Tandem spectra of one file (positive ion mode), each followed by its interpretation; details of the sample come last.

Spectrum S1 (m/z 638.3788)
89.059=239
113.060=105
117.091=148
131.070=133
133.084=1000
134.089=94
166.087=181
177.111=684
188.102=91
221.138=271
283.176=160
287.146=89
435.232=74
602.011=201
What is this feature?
Tentative composition C30H56NO13+. This scan alone may not settle the call. Eluted at 3.9 min.
Fragment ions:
- 89.059 C4H9O2+
- 113.060 C6H9O2+
- 117.091 C6H13O2+
- 131.070 C6H11O3+
- 166.087 C9H12NO2+
- 177.111 C8H17O4+
- 221.138 C10H21O5+
- 283.176 C12H27O7+

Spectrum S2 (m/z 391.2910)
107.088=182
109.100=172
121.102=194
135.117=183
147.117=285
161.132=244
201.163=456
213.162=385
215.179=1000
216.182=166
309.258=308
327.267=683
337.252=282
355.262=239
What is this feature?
Low-mass fragments fit 161.132 C12H17+, 147.117 C11H15+, 135.117 C10H15+, 121.102 C9H13+, 109.100 C8H13+. Eluted at 5.6 min.

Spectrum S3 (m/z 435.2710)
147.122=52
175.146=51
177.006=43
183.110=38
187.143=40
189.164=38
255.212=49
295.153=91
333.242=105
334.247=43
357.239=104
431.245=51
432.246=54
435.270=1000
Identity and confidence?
No confident match or formula. Eluted at 6.8 min.

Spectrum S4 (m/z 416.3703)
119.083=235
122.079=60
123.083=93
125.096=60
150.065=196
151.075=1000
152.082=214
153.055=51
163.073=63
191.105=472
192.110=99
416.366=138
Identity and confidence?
Tentative formulas, best first: C24H50NO4+, score 0.15. Eluted at 15.8 min.

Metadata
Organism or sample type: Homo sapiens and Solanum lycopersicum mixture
Acquired on: maXis
Serum percent: 20
Extract: 70/30 methanol/water, SPE Oasis HLB
Material: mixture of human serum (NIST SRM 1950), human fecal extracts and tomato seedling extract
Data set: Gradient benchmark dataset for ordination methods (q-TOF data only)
